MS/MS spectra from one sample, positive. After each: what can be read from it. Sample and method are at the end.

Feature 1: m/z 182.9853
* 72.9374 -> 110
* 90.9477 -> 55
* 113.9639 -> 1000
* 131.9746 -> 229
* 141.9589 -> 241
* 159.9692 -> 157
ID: Likely inorganic or metal-containing ion. It comes off at 1.2 min.

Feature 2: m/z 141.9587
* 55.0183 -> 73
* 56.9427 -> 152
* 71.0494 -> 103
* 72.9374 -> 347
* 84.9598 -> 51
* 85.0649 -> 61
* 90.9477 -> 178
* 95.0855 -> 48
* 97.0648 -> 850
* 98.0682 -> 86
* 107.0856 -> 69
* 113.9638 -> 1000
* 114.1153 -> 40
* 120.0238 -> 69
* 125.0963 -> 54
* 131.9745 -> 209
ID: Likely iron adduct ion: FeC3H4NO2+. It comes off at 1.1 min.

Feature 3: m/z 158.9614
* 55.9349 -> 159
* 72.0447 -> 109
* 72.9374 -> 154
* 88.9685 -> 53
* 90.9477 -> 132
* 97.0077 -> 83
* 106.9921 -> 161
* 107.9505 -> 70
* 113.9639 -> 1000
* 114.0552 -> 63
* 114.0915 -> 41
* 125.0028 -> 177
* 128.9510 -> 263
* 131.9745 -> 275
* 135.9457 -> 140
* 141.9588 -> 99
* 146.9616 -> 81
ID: Likely inorganic or metal-containing ion. It comes off at 1.4 min.

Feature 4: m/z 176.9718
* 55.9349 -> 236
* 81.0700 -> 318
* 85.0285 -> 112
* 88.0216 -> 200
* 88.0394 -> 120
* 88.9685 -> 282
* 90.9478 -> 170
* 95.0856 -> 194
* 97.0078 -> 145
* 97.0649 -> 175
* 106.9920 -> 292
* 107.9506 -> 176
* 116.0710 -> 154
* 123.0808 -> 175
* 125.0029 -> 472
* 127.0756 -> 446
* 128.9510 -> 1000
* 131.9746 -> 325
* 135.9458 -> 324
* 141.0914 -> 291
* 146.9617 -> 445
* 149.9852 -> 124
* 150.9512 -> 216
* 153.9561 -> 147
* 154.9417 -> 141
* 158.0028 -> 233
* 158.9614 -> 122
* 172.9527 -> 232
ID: Likely iron adduct ion: FeC3H7NO4+. This scan alone may not settle the call. It comes off at 1.3 min.

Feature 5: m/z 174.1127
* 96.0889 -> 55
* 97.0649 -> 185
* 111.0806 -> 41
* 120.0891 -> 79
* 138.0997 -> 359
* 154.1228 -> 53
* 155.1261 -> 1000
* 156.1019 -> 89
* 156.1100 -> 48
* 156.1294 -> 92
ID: The ion is C8H16NO3+. This scan alone may not settle the call. Much of the strong signal is not assigned to this ion. It comes off at 1.3 min.

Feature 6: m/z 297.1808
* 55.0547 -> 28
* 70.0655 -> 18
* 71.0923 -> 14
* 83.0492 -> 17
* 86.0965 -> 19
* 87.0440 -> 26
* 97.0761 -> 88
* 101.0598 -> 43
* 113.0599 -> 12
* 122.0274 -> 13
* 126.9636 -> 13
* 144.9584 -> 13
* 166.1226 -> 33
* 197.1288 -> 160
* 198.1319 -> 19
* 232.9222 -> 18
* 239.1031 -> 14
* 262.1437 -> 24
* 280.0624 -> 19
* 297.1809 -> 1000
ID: Ion formula probably C15H25N2O4+. It comes off at 1.3 min.
Peak formulas, by exact mass: m/z 55.0547 C4H7+ | m/z 70.0655 C4H8N+ | m/z 83.0492 C5H7O+ | m/z 86.0965 C5H12N+ | m/z 87.0440 C4H7O2+ | m/z 97.0761 C5H9N2+ | m/z 101.0598 C5H9O2+ | m/z 113.0599 C6H9O2+ | m/z 166.1226 C10H16NO+ | m/z 197.1288 C10H17N2O2+ | m/z 239.1031 C11H15N2O4+ loss of C4H10 | m/z 262.1437 C15H20NO3+ loss of H2O + NH3 | m/z 297.1809 C15H25N2O4+ precursor

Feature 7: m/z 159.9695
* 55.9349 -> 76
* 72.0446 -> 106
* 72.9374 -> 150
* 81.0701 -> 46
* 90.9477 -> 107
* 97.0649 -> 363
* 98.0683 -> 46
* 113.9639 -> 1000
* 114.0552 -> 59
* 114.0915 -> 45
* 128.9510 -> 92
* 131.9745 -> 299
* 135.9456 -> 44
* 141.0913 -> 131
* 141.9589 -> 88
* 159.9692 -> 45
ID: Likely inorganic or metal-containing ion. It comes off at 1.2 min.

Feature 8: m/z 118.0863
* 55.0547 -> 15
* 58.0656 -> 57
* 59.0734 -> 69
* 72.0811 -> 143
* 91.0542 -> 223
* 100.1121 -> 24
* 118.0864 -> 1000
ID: The ion is C5H12NO2+. It comes off at 1.1 min.
Peak formulas, by exact mass: m/z 55.0547 C4H7+ loss of CH5NO2 | m/z 58.0656 C3H8N+ loss of C2H4O2 | m/z 72.0811 C4H10N+ loss of CH2O2 | m/z 118.0864 C5H12NO2+ precursor

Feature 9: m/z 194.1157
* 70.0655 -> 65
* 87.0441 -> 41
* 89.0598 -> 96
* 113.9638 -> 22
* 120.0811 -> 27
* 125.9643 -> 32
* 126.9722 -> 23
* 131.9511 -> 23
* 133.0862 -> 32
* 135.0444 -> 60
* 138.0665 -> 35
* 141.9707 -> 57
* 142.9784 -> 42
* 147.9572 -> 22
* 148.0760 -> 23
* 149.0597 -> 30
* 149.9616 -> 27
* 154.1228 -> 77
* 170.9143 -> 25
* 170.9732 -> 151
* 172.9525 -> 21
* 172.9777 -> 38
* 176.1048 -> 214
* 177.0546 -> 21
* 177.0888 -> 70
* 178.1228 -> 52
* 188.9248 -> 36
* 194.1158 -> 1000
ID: Likely formula C9H17NO2 ([M+Na]+, ion C9H17NNaO2+). It comes off at 1.3 min.

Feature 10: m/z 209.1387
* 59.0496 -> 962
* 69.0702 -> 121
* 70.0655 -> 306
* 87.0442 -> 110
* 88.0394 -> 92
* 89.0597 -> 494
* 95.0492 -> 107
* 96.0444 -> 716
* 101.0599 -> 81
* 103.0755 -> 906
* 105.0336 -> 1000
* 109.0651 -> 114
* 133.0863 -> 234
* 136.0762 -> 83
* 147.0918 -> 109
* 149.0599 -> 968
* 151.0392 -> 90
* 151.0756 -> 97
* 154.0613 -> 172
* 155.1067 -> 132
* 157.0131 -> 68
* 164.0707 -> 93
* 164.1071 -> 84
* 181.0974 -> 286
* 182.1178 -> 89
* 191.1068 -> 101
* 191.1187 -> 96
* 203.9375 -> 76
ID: Precursor loses 3 H2O to 155.1067. By mass alone: 164.1071 C10H14NO+, 147.0918 C9H11N2+, 136.0762 C8H10NO+, 133.0863 C6H13O3+, 103.0755 C5H11O2+, 96.0444 C5H6NO+, 89.0597 C4H9O2+, 70.0655 C4H8N+, 59.0496 C3H7O+. Commonly read as 133.0863 (polyethylene glycol unit), 89.0597 (polyethylene glycol unit), 70.0655 (proline immonium), though other structures fit. It comes off at 1.4 min.

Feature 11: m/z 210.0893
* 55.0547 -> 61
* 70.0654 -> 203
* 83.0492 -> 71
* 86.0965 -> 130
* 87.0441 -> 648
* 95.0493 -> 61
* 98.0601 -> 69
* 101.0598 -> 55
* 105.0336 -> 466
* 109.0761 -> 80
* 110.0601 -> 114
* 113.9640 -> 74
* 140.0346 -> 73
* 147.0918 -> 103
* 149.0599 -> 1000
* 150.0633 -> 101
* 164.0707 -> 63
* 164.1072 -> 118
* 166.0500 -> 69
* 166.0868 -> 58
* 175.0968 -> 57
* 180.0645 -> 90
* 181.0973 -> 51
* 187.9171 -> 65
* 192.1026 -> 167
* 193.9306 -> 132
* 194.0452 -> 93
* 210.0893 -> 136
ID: By mass alone: 166.0868 C9H12NO2+, 147.0918 C9H11N2+, 140.0346 C6H6NO3+, 110.0601 C6H8NO+, 109.0761 C6H9N2+, 101.0598 C5H9O2+, 98.0601 C5H8NO+, 95.0493 C6H7O+, 87.0441 C4H7O2+, 86.0965 C5H12N+, 83.0492 C5H7O+, 70.0654 C4H8N+, 55.0547 C4H7+. Commonly read as 70.0654 (proline immonium), though other structures fit. Tentative formulas, best first: C7H17NO4P+ (53% of fragment height); C8H17ClNO3+ (53% of fragment height). It comes off at 1.2 min.

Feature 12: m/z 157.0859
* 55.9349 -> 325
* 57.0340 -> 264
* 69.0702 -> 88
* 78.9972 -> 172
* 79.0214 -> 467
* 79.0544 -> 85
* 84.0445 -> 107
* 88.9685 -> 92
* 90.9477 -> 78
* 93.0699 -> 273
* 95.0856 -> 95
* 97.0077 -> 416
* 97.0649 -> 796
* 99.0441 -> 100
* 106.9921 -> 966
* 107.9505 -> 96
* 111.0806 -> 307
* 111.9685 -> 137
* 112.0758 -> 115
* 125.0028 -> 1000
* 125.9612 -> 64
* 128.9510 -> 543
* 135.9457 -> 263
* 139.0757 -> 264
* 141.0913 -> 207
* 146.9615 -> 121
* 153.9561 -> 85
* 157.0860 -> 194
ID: Likely formula C8H12O3 ([M+H]+, ion C8H13O3+). Much of the strong signal is not assigned to this ion. It comes off at 1.2 min.

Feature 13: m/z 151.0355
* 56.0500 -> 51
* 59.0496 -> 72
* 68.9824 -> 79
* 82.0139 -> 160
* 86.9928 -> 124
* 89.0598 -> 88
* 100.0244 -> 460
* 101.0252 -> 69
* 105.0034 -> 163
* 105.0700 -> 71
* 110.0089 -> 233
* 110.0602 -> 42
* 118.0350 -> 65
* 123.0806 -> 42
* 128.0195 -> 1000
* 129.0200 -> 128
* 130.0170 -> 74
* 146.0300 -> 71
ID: Likely magnesium adduct ion: MgC5H7N2O2+. It comes off at 1.2 min.

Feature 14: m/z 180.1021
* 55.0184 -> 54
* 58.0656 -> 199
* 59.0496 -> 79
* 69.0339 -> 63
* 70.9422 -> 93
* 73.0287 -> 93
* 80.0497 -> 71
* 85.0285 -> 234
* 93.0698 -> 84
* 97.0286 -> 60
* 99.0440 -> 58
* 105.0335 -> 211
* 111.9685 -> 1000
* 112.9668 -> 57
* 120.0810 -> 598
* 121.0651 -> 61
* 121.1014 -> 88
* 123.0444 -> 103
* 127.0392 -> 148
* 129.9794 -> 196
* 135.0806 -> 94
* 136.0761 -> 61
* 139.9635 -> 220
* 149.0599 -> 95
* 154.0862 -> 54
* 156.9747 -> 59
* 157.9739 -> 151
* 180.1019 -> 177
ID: Likely formula C10H13NO2 ([M+H]+, ion C10H14NO2+). Much of the strong signal is not assigned to this ion. It comes off at 1.3 min.

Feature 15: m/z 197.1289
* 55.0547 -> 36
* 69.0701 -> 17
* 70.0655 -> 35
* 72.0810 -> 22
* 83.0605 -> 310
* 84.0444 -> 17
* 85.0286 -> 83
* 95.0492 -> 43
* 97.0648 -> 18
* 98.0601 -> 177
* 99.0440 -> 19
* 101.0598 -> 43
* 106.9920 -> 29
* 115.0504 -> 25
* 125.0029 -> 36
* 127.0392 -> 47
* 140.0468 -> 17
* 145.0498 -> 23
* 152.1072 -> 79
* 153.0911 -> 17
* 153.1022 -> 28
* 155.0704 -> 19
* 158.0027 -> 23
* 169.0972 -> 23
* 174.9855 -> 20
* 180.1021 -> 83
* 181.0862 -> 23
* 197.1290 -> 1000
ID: Ion formula probably C10H17N2O2+. This scan alone may not settle the call. It comes off at 1.4 min.
Peak formulas, by exact mass: m/z 55.0547 C4H7+ | m/z 69.0701 C5H9+ | m/z 70.0655 C4H8N+ | m/z 72.0810 C4H10N+ | m/z 83.0605 C4H7N2+ | m/z 84.0444 C4H6NO+ | m/z 85.0286 C4H5O2+ | m/z 95.0492 C6H7O+ | m/z 97.0648 C6H9O+ | m/z 98.0601 C5H8NO+ loss of C5H9NO | m/z 99.0440 C5H7O2+ loss of C5H10N2 | m/z 101.0598 C5H9O2+ loss of C5H8N2 | m/z 115.0504 C4H7N2O2+ loss of C6H10 | m/z 152.1072 C9H14NO+ loss of CH3NO | m/z 153.0911 C9H13O2+ loss of CH4N2 | m/z 153.1022 C8H13N2O+ loss of C2H4O | m/z 169.0972 C8H13N2O2+ loss of C2H4 | m/z 180.1021 C10H14NO2+ loss of NH3 | m/z 197.1290 C10H17N2O2+ precursor

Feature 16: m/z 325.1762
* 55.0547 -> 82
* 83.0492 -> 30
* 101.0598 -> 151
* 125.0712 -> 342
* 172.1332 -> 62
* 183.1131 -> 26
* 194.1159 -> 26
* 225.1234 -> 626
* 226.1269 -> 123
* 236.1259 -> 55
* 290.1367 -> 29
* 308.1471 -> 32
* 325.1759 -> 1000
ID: Tentative formulas, best first: C16H25N2O5+ (65% of fragment height). Top candidate: [M+H]+ of C16H24N2O5. Under C16H25N2O5+: fragments: 225.1234 C11H17N2O3+, 183.1131 C9H15N2O2+, 172.1332 C9H18NO2+, 125.0712 C6H9N2O+, 101.0598 C5H9O2+, 83.0492 C5H7O+, 55.0547 C4H7+. It comes off at 1.2 min.

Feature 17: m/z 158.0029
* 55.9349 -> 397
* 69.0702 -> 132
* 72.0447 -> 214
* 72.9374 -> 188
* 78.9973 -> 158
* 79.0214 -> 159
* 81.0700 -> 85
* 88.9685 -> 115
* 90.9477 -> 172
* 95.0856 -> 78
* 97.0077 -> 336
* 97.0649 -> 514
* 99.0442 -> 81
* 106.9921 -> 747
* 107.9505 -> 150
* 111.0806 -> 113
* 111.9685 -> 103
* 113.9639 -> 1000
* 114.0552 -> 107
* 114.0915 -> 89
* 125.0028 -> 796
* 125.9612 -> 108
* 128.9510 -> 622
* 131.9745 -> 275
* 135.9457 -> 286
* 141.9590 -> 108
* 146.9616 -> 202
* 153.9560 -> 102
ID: Likely iron adduct ion: FeC5H10O2+. It comes off at 1.3 min.

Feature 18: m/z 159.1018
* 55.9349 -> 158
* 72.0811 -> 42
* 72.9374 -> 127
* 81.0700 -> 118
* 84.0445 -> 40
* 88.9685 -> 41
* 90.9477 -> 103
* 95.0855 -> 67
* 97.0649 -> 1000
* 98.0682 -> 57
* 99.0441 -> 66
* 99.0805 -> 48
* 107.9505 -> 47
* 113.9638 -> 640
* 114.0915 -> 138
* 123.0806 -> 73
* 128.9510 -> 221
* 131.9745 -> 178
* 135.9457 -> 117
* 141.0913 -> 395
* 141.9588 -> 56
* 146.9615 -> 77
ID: Likely formula C8H14O3 ([M+H]+, ion C8H15O3+). Much of the strong signal is not assigned to this ion. It comes off at 1.2 min.

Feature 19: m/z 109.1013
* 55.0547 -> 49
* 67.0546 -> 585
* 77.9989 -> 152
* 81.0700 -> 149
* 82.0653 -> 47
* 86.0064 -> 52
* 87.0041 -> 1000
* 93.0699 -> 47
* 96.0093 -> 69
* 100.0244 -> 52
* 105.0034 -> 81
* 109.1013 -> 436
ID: The ion is C8H13+. May be an in-source fragment. It comes off at 1.1 min.
